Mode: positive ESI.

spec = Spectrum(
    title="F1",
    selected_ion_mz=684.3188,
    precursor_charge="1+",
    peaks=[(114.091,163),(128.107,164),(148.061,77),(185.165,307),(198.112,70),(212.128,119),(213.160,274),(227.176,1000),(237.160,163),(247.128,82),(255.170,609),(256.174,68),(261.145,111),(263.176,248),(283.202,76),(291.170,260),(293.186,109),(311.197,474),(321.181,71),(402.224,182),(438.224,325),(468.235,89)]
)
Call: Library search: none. Tentative formulas, best first: C28H50N3O16+ (score 0.71, explains 100%). If right, neutral C28H49N3O16, [M+H]+. Assuming C28H50N3O16+: main product ions: 402.224 C18H32N3O7+, 321.181 C17H25N2O4+, 311.197 C16H27N2O4+, 293.186 C16H25N2O3+, 291.170 C16H23N2O3+, 283.202 C15H27N2O3+, 263.176 C15H23N2O2+, 261.145 C11H21N2O5+, 255.170 C13H23N2O3+, 247.128 C10H19N2O5+, 237.160 C13H21N2O2+, 227.176 C12H23N2O2+, 213.160 C11H21N2O2+, 212.128 C11H18NO3+, 198.112 C10H16NO3+, 185.165 C10H21N2O+, 148.061 C5H10NO4+, 128.107 C7H14NO+, 114.091 C6H12NO+. Observed at 2.4 min.

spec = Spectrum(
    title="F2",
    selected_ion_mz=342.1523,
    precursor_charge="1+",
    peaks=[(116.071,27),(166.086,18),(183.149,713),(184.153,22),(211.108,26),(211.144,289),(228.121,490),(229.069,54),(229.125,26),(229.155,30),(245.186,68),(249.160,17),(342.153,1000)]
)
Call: Composition C14H25NNaO7+; not identified further. This ion alone may not settle the call. Observed at 2.6 min.

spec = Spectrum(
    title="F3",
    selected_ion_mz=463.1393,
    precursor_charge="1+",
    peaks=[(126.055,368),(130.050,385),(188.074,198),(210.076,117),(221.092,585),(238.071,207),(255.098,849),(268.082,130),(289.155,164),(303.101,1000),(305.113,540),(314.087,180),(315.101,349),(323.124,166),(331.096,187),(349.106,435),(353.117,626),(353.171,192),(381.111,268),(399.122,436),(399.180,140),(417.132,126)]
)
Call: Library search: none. Tentative formulas, best first: C18H27N2O10S+ (score 0.23, explains 97%). Mass differences fit CH2O2 + H2O to 399.122, C5H8O4 to 331.096. Low-mass fragments fit 130.050 C5H8NO3+, 126.055 C6H8NO2+. Observed at 2.4 min.

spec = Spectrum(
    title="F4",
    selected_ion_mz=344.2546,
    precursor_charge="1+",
    peaks=[(116.071,25),(199.180,1000,"C11H23N2O+"),(200.184,66),(227.176,204,"C12H23N2O2+"),(231.170,120,"C11H23N2O3+")]
)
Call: [M+H]+ of C17H33N3O4; a weak lead is Ile-Leu-Val, CCC(C)C(N)C(=O)NC(CC(C)C)C(=O)NC(C(=O)O)C(C)C or something close to it. (p = 0.51). Observed at 2.4 min.
Candidates for C17H33N3O4 [M+H]+, with the chance of each: Leu-Leu-Val, CC(C)CC(N)C(=O)NC(CC(C)C)C(=O)NC(C(=O)O)C(C)C, p=0.05; Ile-Ile-Val, CCC(C)C(N)C(=O)NC(C(=O)NC(C(=O)O)C(C)C)C(C)CC, p=0.05; Ile-Leu-Val, CCC(C)C(N)C(=O)NC(CC(C)C)C(=O)NC(C(=O)O)C(C)C, p=0.04; Leu-Ile-Val, CCC(C)C(NC(=O)C(N)CC(C)C)C(=O)NC(C(=O)O)C(C)C, p=0.03; other, p=0.83

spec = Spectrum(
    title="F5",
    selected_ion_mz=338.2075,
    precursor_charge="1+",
    peaks=[(128.071,128,"C6H10NO2+"),(167.154,1000,"C10H19N2+"),(168.158,61),(184.061,22),(195.149,808,"C11H19N2O+"),(196.153,56),(223.144,871,"C12H19N2O2+"),(224.148,68),(241.155,109,"C12H21N2O3+ (loss of C5H7NO)"),(246.076,25),(302.160,40),(338.208,69,"precursor")]
)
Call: Likely formula C17H27N3O4 ([M+H]+, ion C17H28N3O4+). Class: Carboxylic acids and derivatives. (p = 0.89). Observed at 2.5 min.

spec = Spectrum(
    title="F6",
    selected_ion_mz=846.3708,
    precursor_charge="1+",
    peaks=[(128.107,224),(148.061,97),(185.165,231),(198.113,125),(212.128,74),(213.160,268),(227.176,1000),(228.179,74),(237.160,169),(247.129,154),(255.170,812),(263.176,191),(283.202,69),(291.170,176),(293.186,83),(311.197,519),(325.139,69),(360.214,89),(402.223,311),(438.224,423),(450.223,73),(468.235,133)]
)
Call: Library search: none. No confident formula. Low-mass fragments fit 148.061 C5H10NO4+, 128.107 C7H14NO+. Observed at 2.4 min.

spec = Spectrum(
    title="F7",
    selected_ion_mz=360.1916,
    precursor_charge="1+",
    peaks=[(116.071,152,"C5H10NO2+"),(120.081,52,"C8H10N+"),(132.102,31),(183.113,30),(201.123,314,"C9H17N2O3+"),(215.139,23),(217.134,1000,"C13H17N2O+"),(218.137,71),(229.118,67,"C10H17N2O4+"),(245.129,354,"C14H17N2O2+"),(246.132,35),(247.129,50),(263.139,161,"C14H19N2O3+ (loss of C5H7NO)"),(360.192,42,"precursor")]
)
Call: Likely Pro-Phe-Pro, O=C(NC(Cc1ccccc1)C(=O)N1CCCC1C(=O)O)C1CCCN1 or a close isomer (C19H25N3O4, [M+H]+). Class: Polypeptides. (p = 0.73). Observed at 2.6 min.
Candidates for C19H25N3O4 [M+H]+, with the chance of each: Pro-Phe-Pro, O=C(NC(Cc1ccccc1)C(=O)N1CCCC1C(=O)O)C1CCCN1, p=0.73; Phe-Pro-Pro, NC(Cc1ccccc1)C(=O)N1CCCC1C(=O)N1CCCC1C(=O)O, p=0.08; other, p=0.19

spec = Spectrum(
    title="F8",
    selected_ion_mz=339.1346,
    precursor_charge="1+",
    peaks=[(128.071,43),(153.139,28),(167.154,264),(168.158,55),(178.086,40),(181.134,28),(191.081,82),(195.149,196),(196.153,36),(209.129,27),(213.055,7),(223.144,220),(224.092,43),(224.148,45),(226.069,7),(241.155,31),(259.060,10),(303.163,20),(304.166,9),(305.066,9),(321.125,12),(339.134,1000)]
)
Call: Tentative composition C19H19N2O4+. This scan alone may not settle the call. Observed at 2.6 min.

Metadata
Organism: Streptomyces sp. CF386
Acquired on: Q Exactive
This injection: material: culture supernatant; strain: Streptomyces sp. CF386; method: C18 reverse phase, positive mode, Q Exactive; extract: methanol-water (1:1); medium: R2A
Title: Populus trees 153 microbial isolates
Keywords: Populus tree, Plant-microbiome
